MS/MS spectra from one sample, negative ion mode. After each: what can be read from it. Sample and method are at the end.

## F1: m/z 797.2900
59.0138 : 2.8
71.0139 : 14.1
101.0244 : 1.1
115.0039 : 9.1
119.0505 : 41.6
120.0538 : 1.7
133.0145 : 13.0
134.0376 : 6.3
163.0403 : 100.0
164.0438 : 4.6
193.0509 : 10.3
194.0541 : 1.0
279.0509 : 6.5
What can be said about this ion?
By mass alone: 115.0039 C4H3O4-, 71.0139 C3H3O2-. Collision energy 27.5.

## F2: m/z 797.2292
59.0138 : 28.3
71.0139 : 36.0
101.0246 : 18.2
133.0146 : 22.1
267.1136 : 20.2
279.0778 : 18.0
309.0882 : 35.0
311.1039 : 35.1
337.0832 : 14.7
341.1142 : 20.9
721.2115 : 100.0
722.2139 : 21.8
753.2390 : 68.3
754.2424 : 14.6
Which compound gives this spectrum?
Precursor loses CO2 to 753.2390. By mass alone: 101.0246 C4H5O3-, 71.0139 C3H3O2-, 59.0138 C2H3O2-. Collision energy 27.5.

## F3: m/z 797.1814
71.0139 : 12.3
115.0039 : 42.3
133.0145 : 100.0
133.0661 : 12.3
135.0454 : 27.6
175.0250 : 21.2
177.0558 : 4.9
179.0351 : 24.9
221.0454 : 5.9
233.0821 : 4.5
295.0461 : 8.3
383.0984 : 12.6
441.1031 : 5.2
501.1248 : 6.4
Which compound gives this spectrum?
Main product ions: 135.0454 C8H7O2-, 133.0145 C4H5O5-, 115.0039 C4H3O4-. Best ion formula, uncertain: C34H37O22-. Collision energy 27.5.

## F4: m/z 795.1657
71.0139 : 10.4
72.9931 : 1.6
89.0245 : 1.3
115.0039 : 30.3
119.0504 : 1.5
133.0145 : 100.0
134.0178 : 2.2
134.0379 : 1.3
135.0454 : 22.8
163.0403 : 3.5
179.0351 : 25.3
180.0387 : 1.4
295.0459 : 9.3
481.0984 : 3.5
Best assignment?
By mass alone: 115.0039 C4H3O4-, 71.0139 C3H3O2-. Collision energy 27.5.

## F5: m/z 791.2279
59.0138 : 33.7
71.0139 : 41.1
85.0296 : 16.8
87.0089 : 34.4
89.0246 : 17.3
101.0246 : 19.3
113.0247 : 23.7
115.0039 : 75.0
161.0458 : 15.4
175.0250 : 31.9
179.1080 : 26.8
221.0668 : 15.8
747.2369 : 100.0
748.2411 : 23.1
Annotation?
By mass alone: 115.0039 C4H3O4-, 113.0247 C5H5O3-, 87.0089 C3H3O3-, 71.0139 C3H3O2-, 59.0138 C2H3O2-. Often a marker: 113.0247 (hexuronic acid or hexose fragment); isomers are possible. Collision energy 27.5.

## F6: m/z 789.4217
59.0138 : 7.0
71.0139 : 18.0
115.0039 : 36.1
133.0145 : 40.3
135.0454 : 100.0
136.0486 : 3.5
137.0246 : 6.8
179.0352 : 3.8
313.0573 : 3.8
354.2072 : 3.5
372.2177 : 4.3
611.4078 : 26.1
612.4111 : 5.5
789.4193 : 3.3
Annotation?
By mass alone: 115.0039 C4H3O4-, 71.0139 C3H3O2-, 59.0138 C2H3O2-. Collision energy 27.5.

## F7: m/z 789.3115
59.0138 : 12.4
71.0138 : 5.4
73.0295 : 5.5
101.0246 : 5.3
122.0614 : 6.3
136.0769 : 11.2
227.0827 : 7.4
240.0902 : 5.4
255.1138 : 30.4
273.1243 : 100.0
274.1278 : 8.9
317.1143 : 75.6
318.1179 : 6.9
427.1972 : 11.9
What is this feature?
By mass alone: 136.0769 C8H10NO-, 122.0614 C7H8NO-, 73.0295 C3H5O2-, 71.0138 C3H3O2-, 59.0138 C2H3O2-. Collision energy 27.5.

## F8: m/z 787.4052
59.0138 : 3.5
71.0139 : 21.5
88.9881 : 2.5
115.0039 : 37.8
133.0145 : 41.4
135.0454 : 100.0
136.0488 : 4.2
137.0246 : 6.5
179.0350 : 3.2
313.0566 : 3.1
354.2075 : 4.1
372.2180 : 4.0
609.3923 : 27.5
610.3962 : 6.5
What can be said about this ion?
By mass alone: 115.0039 C4H3O4-, 71.0139 C3H3O2-. Collision energy 27.5.

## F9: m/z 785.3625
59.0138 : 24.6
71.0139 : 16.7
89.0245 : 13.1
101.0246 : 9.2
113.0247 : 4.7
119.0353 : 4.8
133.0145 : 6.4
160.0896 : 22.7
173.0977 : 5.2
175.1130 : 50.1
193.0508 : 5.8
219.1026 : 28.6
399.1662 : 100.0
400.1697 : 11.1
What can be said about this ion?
By mass alone: 101.0246 C4H5O3-, 89.0245 C3H5O3-, 71.0139 C3H3O2-, 59.0138 C2H3O2-. Collision energy 27.5.

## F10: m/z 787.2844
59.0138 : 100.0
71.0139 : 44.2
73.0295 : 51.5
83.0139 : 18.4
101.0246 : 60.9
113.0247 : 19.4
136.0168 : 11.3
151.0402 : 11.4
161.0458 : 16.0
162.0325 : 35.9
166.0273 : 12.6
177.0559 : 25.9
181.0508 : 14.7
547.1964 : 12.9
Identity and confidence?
Fragments: 101.0246 C4H5O3-, 73.0295 C3H5O2-, 59.0138 C2H3O2-. Best ion formula, uncertain: C39H47O17-. Collision energy 27.5.

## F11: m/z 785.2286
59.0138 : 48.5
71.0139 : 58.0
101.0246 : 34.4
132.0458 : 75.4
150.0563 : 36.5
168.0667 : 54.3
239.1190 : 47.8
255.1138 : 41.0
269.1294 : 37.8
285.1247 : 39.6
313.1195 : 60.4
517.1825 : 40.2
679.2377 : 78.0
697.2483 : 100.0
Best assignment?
By mass alone: 101.0246 C4H5O3-, 71.0139 C3H3O2-, 59.0138 C2H3O2-. Collision energy 27.5.

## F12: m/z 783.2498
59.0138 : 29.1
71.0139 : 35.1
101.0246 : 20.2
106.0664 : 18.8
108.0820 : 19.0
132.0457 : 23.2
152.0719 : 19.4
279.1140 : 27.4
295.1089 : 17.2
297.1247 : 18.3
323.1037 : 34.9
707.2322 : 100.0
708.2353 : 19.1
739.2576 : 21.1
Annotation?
By mass alone: 152.0719 C8H10NO2-, 108.0820 C7H10N-, 101.0246 C4H5O3-, 71.0139 C3H3O2-, 59.0138 C2H3O2-. Collision energy 27.5.

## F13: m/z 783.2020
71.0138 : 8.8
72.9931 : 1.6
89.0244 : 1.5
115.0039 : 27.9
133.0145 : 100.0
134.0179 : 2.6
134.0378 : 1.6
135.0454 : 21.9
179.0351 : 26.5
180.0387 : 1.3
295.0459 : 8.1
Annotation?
By mass alone: 115.0039 C4H3O4-, 71.0138 C3H3O2-. Collision energy 27.5.

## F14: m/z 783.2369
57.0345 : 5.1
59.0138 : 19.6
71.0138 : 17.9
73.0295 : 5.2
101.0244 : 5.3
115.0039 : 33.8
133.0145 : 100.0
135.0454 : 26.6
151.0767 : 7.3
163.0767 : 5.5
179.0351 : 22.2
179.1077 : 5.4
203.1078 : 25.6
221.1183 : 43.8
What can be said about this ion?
By mass alone: 115.0039 C4H3O4-, 101.0244 C4H5O3-, 73.0295 C3H5O2-, 71.0138 C3H3O2-, 59.0138 C2H3O2-. Collision energy 27.5.

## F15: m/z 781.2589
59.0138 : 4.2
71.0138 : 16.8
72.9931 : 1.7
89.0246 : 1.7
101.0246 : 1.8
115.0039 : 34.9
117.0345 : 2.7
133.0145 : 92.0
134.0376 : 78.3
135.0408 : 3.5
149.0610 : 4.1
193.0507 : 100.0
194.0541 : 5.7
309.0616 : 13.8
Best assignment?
By mass alone: 115.0039 C4H3O4-, 71.0138 C3H3O2-. Collision energy 27.5.

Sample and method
Species named by the depositors: Carica papaya
Instrument: Q Exactive
Dataset: Reference metabolome of Carica papaya, several tissues, redundant spectra removed
